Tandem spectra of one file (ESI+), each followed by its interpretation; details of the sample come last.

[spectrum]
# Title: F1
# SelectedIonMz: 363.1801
271.1331;0.162 "C17H19O3+ (loss of C3H8O3)"
285.1483;0.167 "C18H21O3+ (loss of C2H6O3)"
299.1279;0.193 "C18H19O4+ (loss of C2H8O2)"
299.1644;0.291 "C19H23O3+ (loss of CH2O2 + H2O)"
317.1386;0.185 "C18H21O5+ (loss of C2H6O)"
317.1754;0.208 "C19H25O4+ (loss of CH2O2)"
327.1588;0.239 "C20H23O4+ (loss of 2 H2O)"
345.1327;0.265
345.1704;0.425 "C20H25O5+ (loss of H2O)"
363.1802;1.000 "C20H27O6+ precursor"
-> C20H27O6+; most likely C20H26O6 as [M+H]+. No structure assigned. Estimated probability 0.89. Eluted at 364 s.

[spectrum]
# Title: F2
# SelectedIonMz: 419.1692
295.1327;0.056 "C19H19O3+"
313.1433;0.057 "C19H21O4+"
327.1588;0.060 "C20H23O4+ (loss of C2H4O4)"
355.1526;0.107
355.1919;0.055
357.1680;0.055
373.1641;0.075 "C21H25O6+ (loss of CH2O2)"
383.1452;0.057
401.1560;0.177
419.1683;1.000 "C22H27O8+ precursor"
-> Best ion formula, uncertain: C22H27O8+. Estimated probability 0.82. Eluted at 365 s.

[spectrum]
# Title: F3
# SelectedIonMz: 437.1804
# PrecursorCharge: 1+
109.0648;0.101 "C7H9O+"
161.0962;0.093 "C11H13O+"
171.1170;0.097 "C13H15+"
229.1225;0.092 "C15H17O2+"
313.1442;0.106 "C19H21O4+"
355.1537;0.102 "C21H23O5+ (loss of CH6O4)"
373.1610;0.120
401.1540;0.152
419.1646;0.167
437.1799;1.000 "C22H29O9+ precursor"
-> Best ion formula, uncertain: C22H29O9+. Estimated probability 0.57. Eluted at 366 s.
Candidates for C22H28O9 [M+H]+, with the chance of each: holocanthone, CC(=O)OC1C(=O)OC2CC3C(C)=CC(=O)C(O)C3(C)C3C4(O)OCC23C1C(C)C4O: 0.20; something else: 0.80

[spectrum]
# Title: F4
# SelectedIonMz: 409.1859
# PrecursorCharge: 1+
107.0859;0.250 "C8H11+"
267.1390;0.230 "C18H19O2+"
285.1480;0.285 "C18H21O3+"
299.1641;0.325 "C19H23O3+"
313.1436;0.248 "C19H21O4+ (loss of C2H8O4)"
327.1591;0.441 "C20H23O4+ (loss of CH6O4)"
345.1691;0.354 "C20H25O5+ (loss of CH2O2 + H2O)"
373.1646;0.370 "C21H25O6+ (loss of 2 H2O)"
391.1769;0.461
409.1851;1.000 "C21H29O8+ precursor"
-> C21H29O8+; most likely C21H28O8 as [M+H]+. No structure assigned. Estimated probability 0.91. Eluted at 369 s.

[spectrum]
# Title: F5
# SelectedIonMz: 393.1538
241.1217;0.093 "C16H17O2+"
283.1329;0.090 "C18H19O3+"
311.1643;0.105
329.1380;0.133 "C19H21O5+ (loss of CH2O2 + H2O)"
329.1752;0.138
347.1481;0.106 "C19H23O6+ (loss of CH2O2)"
357.1713;0.121
375.1427;0.204
375.1812;0.200
393.1522;1.000 "C20H25O8+ precursor"
-> C20H25O8+; most likely C20H24O8 as [M+H]+. No structure assigned. Estimated probability 0.90. Eluted at 370 s.

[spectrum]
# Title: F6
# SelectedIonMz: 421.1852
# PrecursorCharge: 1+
135.0803;0.118 "C9H11O+"
297.1484;0.142 "C19H21O3+"
311.1643;0.111 "C20H23O3+"
315.1597;0.110 "C19H23O4+"
339.1594;0.143 "C21H23O4+ (loss of CH6O4)"
357.1697;0.167 "C21H25O5+ (loss of CH2O2 + H2O)"
375.1816;0.125
385.1644;0.181 "C22H25O6+ (loss of 2 H2O)"
403.1779;0.243
421.1856;1.000 "C22H29O8+ precursor"
-> C22H29O8+; most likely C22H28O8 as [M+H]+. No structure assigned. Estimated probability 0.88. Eluted at 370 s.

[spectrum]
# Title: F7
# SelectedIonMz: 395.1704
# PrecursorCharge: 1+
243.1377;0.151 "C16H19O2+"
271.1328;0.162 "C17H19O3+"
285.1485;0.191 "C18H21O3+"
313.1431;0.197 "C19H21O4+ (loss of CH6O4)"
317.1383;0.177 "C18H21O5+ (loss of C2H6O3)"
331.1540;0.280 "C19H23O5+ (loss of CH2O2 + H2O)"
349.1648;0.166 "C19H25O6+ (loss of CH2O2)"
359.1482;0.211 "C20H23O6+ (loss of 2 H2O)"
377.1576;0.354
395.1690;1.000 "C20H27O8+ precursor"
-> C20H27O8+; most likely C20H26O8 as [M+H]+. No structure assigned. Estimated probability 0.87. Eluted at 371 s.

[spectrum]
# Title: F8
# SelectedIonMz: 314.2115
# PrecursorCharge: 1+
187.1355;0.035
200.1433;0.230 "C14H18N+"
214.1590;0.055 "C15H20N+"
215.1670;0.631 "C15H21N+•"
314.2115;1.000 "C20H28NO2+ precursor"
-> Composition C20H28NO2+; not identified further. This scan alone may not settle the call. Estimated probability 0.92. Eluted at 374 s.

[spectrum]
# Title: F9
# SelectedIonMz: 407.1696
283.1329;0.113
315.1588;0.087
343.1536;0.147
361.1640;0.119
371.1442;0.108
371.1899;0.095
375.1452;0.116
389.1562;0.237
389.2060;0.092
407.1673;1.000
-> Losses from the precursor: CH2O2 to 361.1640, CH2O2 + H2O to 343.1536. No confident formula. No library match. Eluted at 375 s.

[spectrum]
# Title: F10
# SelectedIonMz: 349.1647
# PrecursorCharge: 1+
222.1364;0.700
243.1384;0.192 "C16H19O2+"
257.1539;0.196 "C17H21O2+ (loss of C2H4O4)"
271.1330;0.165 "C17H19O3+ (loss of C2H6O3)"
285.1488;0.307 "C18H21O3+ (loss of CH2O2 + H2O)"
303.1590;0.301 "C18H23O4+ (loss of CH2O2)"
313.1434;0.231 "C19H21O4+ (loss of 2 H2O)"
331.1541;0.410 "C19H23O5+ (loss of H2O)"
331.1912;0.150
349.1639;1.000 "C19H25O6+ precursor"
-> C19H25O6+; most likely C19H24O6 as [M+H]+. No structure assigned. Estimated probability 0.86. Eluted at 377 s.

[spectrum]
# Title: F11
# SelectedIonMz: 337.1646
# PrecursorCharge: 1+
231.1381;0.294 "C15H19O2+"
245.1535;0.281 "C16H21O2+ (loss of C2H4O4)"
255.1381;0.258 "C17H19O2+ (loss of CH6O4)"
259.1333;0.259 "C16H19O3+ (loss of C2H6O3)"
273.1489;0.453 "C17H21O3+ (loss of CH2O2 + H2O)"
291.1594;0.339 "C17H23O4+ (loss of CH2O2)"
301.1432;0.379 "C18H21O4+ (loss of 2 H2O)"
305.1498;0.724
319.1542;0.624 "C18H23O5+ (loss of H2O)"
337.1646;1.000 "C18H25O6+ precursor"
-> C18H25O6+; most likely C18H24O6 as [M+H]+. No structure assigned. Estimated probability 0.93. Eluted at 380 s.

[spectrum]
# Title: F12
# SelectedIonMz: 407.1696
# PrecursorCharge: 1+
255.1379;0.089 "C17H19O2+"
283.1330;0.089 "C18H19O3+"
325.1801;0.092
329.1387;0.089 "C19H21O5+ (loss of C2H6O3)"
343.1542;0.172 "C20H23O5+ (loss of CH2O2 + H2O)"
371.1433;0.091
375.1429;0.094 "C20H23O7+ (loss of CH4O)"
389.1541;0.200
389.2048;0.138
407.1682;1.000 "C21H27O8+ precursor"
-> Best ion formula, uncertain: C21H27O8+. This scan alone may not settle the call. Estimated probability 0.87. Eluted at 382 s.

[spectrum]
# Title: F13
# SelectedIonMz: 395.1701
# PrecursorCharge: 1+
187.1118;0.215 "C13H15O+"
271.1326;0.273 "C17H19O3+"
285.1483;0.237 "C18H21O3+"
303.1591;0.226 "C18H23O4+ (loss of C2H4O4)"
313.1436;0.282 "C19H21O4+ (loss of CH6O4)"
317.1385;0.244 "C18H21O5+ (loss of C2H6O3)"
331.1542;0.365 "C19H23O5+ (loss of CH2O2 + H2O)"
359.1485;0.365 "C20H23O6+ (loss of 2 H2O)"
377.1566;0.438
395.1684;1.000 "C20H27O8+ precursor"
-> C20H27O8+; most likely C20H26O8 as [M+H]+. No structure assigned. Estimated probability 0.85. Eluted at 382 s.

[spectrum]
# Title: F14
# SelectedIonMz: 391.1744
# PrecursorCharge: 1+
149.0235;0.768 "C8H5O3+"
267.1379;0.087 "C18H19O2+"
281.1534;0.079 "C19H21O2+"
285.1481;0.075 "C18H21O3+"
299.1643;0.078 "C19H23O3+ (loss of C2H4O4)"
327.1590;0.131 "C20H23O4+ (loss of CH2O2 + H2O)"
345.1699;0.105 "C20H25O5+ (loss of CH2O2)"
355.1540;0.095 "C21H23O5+ (loss of 2 H2O)"
373.1645;0.193 "C21H25O6+ (loss of H2O)"
391.1734;1.000 "C21H27O7+ precursor"
-> C21H27O7+; most likely C21H26O7 as [M+H]+. No structure assigned. Estimated probability 0.79. Eluted at 383 s.

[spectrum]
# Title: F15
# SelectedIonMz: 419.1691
109.0649;0.068 "C7H9O+"
119.0854;0.062 "C9H11+"
327.1598;0.069 "C20H23O4+ (loss of C2H4O4)"
355.1522;0.061
355.1931;0.077
373.1598;0.065
383.1900;0.059
401.1528;0.128
401.1971;0.069
419.1683;1.000 "C22H27O8+ precursor"
-> Best ion formula, uncertain: C22H27O8+. This scan alone may not settle the call. Estimated probability 0.88. Eluted at 383 s.

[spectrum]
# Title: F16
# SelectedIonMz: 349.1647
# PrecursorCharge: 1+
157.1013;0.167 "C12H13+"
222.1365;0.977
243.1387;0.196 "C16H19O2+"
257.1537;0.224 "C17H21O2+ (loss of C2H4O4)"
285.1487;0.305 "C18H21O3+ (loss of CH2O2 + H2O)"
303.1595;0.332 "C18H23O4+ (loss of CH2O2)"
313.1431;0.224 "C19H21O4+ (loss of 2 H2O)"
331.1541;0.486 "C19H23O5+ (loss of H2O)"
331.1908;0.192
349.1639;1.000 "C19H25O6+ precursor"
-> C19H25O6+; most likely C19H24O6 as [M+H]+. No structure assigned. Estimated probability 0.86. Eluted at 383 s.

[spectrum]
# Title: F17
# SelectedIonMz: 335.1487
229.1223;0.172 "C15H17O2+"
243.1384;0.170 "C16H19O2+ (loss of C2H4O4)"
271.1328;0.191 "C17H19O3+ (loss of CH2O2 + H2O)"
271.1692;0.196
289.1436;0.214 "C17H21O4+ (loss of CH2O2)"
299.1276;0.137 "C18H19O4+ (loss of 2 H2O)"
299.1643;0.180
317.1380;0.312 "C18H21O5+ (loss of H2O)"
317.1749;0.243
335.1472;1.000 "C18H23O6+ precursor"
-> C18H23O6+; most likely C18H22O6 as [M+H]+. No structure assigned. Estimated probability 0.74. Eluted at 387 s.

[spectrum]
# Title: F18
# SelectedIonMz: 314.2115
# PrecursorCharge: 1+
190.0862;0.216 "C11H12NO2+"
200.1433;0.151 "C14H18N+"
215.1670;0.475 "C15H21N+•"
218.0813;0.111
251.1280;0.055
279.1229;0.070
279.1590;0.055
282.1337;0.058
297.1334;0.054
314.2118;1.000 "C20H28NO2+ precursor"
-> C20H28NO2+; most likely C20H27NO2 as [M+H]+. No structure assigned. Estimated probability 0.83. Eluted at 390 s.

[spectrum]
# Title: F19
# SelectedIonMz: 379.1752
255.1124;0.325
283.1078;0.643
287.1379;0.500
315.1309;0.273
315.1598;0.252 "C19H23O4+ (loss of CH2O2 + H2O)"
333.1695;0.256 "C19H25O5+ (loss of CH2O2)"
343.1540;0.236 "C20H23O5+ (loss of 2 H2O)"
347.1581;0.412
361.1648;0.393 "C20H25O6+ (loss of H2O)"
379.1734;1.000 "C20H27O7+ precursor"
-> C20H27O7+; most likely C20H26O7 as [M+H]+. No structure assigned. Estimated probability 0.93. Eluted at 391 s.

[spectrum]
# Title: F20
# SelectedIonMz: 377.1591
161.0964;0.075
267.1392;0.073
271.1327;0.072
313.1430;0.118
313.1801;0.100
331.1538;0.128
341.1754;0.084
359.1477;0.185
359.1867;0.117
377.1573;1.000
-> Losses from the precursor: H2O to 359.1477, CH2O2 to 331.1538, CH2O2 + H2O to 313.1430. No confident formula. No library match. Eluted at 392 s.

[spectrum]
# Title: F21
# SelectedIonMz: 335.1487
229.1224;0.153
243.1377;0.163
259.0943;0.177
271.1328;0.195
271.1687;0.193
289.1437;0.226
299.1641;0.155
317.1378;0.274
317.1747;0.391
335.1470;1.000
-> Losses from the precursor: H2O to 317.1378, CH2O2 to 289.1437, CH2O2 + H2O to 271.1328. No confident formula. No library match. Eluted at 393 s.

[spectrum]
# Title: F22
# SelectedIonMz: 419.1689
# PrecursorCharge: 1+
107.0856;0.063 "C8H11+"
109.0652;0.076 "C7H9O+"
225.1273;0.061 "C16H17O+"
295.1322;0.067 "C19H19O3+"
337.1802;0.065
355.1905;0.082
383.1870;0.060
401.1523;0.126
401.2044;0.097
419.1680;1.000 "C22H27O8+ precursor"
-> Best ion formula, uncertain: C22H27O8+. This scan alone may not settle the call. Estimated probability 0.66. Eluted at 397 s.

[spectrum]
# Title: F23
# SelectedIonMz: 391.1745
107.0855;0.091 "C8H11+"
149.0234;0.885 "C8H5O3+"
267.1379;0.086 "C18H19O2+"
281.1534;0.089 "C19H21O2+"
285.1485;0.089 "C18H21O3+"
327.1595;0.126 "C20H23O4+ (loss of CH2O2 + H2O)"
345.1698;0.097 "C20H25O5+ (loss of CH2O2)"
373.1639;0.237 "C21H25O6+ (loss of H2O)"
373.2031;0.104
391.1733;1.000 "C21H27O7+ precursor"
-> C21H27O7+; most likely C21H26O7 as [M+H]+. No structure assigned. Estimated probability 0.79. Eluted at 399 s.

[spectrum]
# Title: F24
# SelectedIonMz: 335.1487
229.1229;0.150 "C15H17O2+"
243.1380;0.178 "C16H19O2+ (loss of C2H4O4)"
271.1332;0.175 "C17H19O3+ (loss of CH2O2 + H2O)"
271.1692;0.217
289.1435;0.215 "C17H21O4+ (loss of CH2O2)"
289.1796;0.160
299.1642;0.135
317.1379;0.281 "C18H21O5+ (loss of H2O)"
317.1749;0.264
335.1471;1.000 "C18H23O6+ precursor"
-> C18H23O6+; most likely C18H22O6 as [M+H]+. No structure assigned. Estimated probability 0.73. Eluted at 402 s.

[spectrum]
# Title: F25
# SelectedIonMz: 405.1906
109.0648;0.099 "C7H9O+"
323.1643;0.116 "C21H23O3+ (loss of CH6O4)"
327.1601;0.095 "C20H23O4+ (loss of C2H6O3)"
341.1746;0.194 "C21H25O4+ (loss of CH2O2 + H2O)"
359.1848;0.141 "C21H27O5+ (loss of CH2O2)"
369.1686;0.145
373.1240;0.110
387.1405;0.127
387.1804;0.287 "C22H27O6+ (loss of H2O)"
405.1907;1.000 "C22H29O7+ precursor"
-> C22H29O7+; most likely C22H28O7 as [M+H]+. No structure assigned. Estimated probability 0.81. Eluted at 402 s.

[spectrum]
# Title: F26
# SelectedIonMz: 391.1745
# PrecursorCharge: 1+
149.0234;0.807 "C8H5O3+"
157.1014;0.071 "C12H13+"
195.1158;0.086
285.1479;0.078 "C18H21O3+"
299.1643;0.078 "C19H23O3+ (loss of C2H4O4)"
327.1593;0.113 "C20H23O4+ (loss of CH2O2 + H2O)"
345.1699;0.086 "C20H25O5+ (loss of CH2O2)"
373.1639;0.195 "C21H25O6+ (loss of H2O)"
373.2026;0.073
391.1736;1.000 "C21H27O7+ precursor"
-> C21H27O7+; most likely C21H26O7 as [M+H]+. No structure assigned. Estimated probability 0.80. Eluted at 405 s.

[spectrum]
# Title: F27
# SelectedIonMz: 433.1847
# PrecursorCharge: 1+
105.0699;0.051 "C8H9+"
109.0647;0.057 "C7H9O+"
161.0957;0.055 "C11H13O+"
165.0910;0.052 "C10H13O2+"
195.1155;0.066
239.0784;0.175
369.1682;0.076
387.1795;0.051 "C22H27O6+ (loss of CH2O2)"
415.1736;0.131
433.1878;1.000 "C23H29O8+ precursor"
-> Best ion formula, uncertain: C23H29O8+. This scan alone may not settle the call. Estimated probability 0.73. Eluted at 405 s.
Candidates for C23H28O8 [M+H]+, with the chance of each: Salvinorin A, COC(=O)C1CC(OC(C)=O)C(=O)C2C1(C)CCC1C(=O)OC(c3ccoc3)CC12C: 0.18; COC(=O)C1=CCC23CCC(C(C)(C=CC=C(C)C(=O)O)OC2=O)C3(C(=O)OC)CC1: 0.07; CC1(C)OC(=O)C=CC2(C)C1CC(=O)C1(C)C2CCC2(C)C(C(=O)O)OC(=O)C3OC321: 0.05; CC(=O)OC1CCC23COC(=O)C2C(C)(C2C(=O)C4CC(C(=O)O)C2C4)C(=O)CC3C1: 0.03; something else: 0.67

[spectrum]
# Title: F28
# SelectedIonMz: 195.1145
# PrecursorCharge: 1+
121.0413;0.032
123.0205;0.015 "C3H8O3P+ (loss of C5H12)"
125.0362;0.131 "C3H10O3P+ (loss of C5H10)"
135.0569;0.021
137.0362;0.038 "C4H10O3P+ (loss of C4H10)"
139.0518;0.119 "C4H12O3P+ (loss of C4H8)"
151.0519;0.015 "C5H12O3P+ (loss of C3H8)"
153.0675;0.055 "C5H14O3P+ (loss of C3H6)"
177.1040;0.036
195.1145;1.000 "C8H20O3P+ precursor"
-> [M+H]+ of C8H19O3P; a weak lead is Octylphosphonic acid, CCCCCCCCP(=O)(O)O or something close to it. Class: Organic phosphonic acids and derivatives. Estimated probability 0.63. Eluted at 408 s.
Candidates for C8H19O3P [M+H]+, with the chance of each: Octylphosphonic acid, CCCCCCCCP(=O)(O)O: 0.43; something else: 0.57

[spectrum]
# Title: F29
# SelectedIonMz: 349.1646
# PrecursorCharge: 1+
81.0701;0.186 "C6H9+"
93.0699;0.195 "C7H9+"
177.0909;0.251 "C11H13O2+"
257.1535;0.154 "C17H21O2+ (loss of C2H4O4)"
285.1486;0.274 "C18H21O3+ (loss of CH2O2 + H2O)"
303.1591;0.245 "C18H23O4+ (loss of CH2O2)"
313.1432;0.175 "C19H21O4+ (loss of 2 H2O)"
331.1535;0.345 "C19H23O5+ (loss of H2O)"
331.1908;0.302
349.1638;1.000 "C19H25O6+ precursor"
-> C19H25O6+; most likely C19H24O6 as [M+H]+. No structure assigned. Estimated probability 0.85. Eluted at 410 s.

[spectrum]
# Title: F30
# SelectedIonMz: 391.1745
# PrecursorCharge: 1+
149.0234;0.793 "C8H5O3+"
167.0340;0.090 "C8H7O4+"
327.1589;0.120 "C20H23O4+ (loss of CH2O2 + H2O)"
327.1959;0.083
345.1696;0.085 "C20H25O5+ (loss of CH2O2)"
355.1537;0.082 "C21H23O5+ (loss of 2 H2O)"
355.1923;0.078
359.1496;0.078 "C20H23O6+ (loss of CH4O)"
373.1638;0.193 "C21H25O6+ (loss of H2O)"
391.1732;1.000 "C21H27O7+ precursor"
-> C21H27O7+; most likely C21H26O7 as [M+H]+. No structure assigned. Estimated probability 0.80. Eluted at 411 s.

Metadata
Source given for the study: environmental samples
Mass spectrometer: Q Exactive
Extract: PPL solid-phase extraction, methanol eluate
Time: initial
Setting: dark incubation experiment
Material: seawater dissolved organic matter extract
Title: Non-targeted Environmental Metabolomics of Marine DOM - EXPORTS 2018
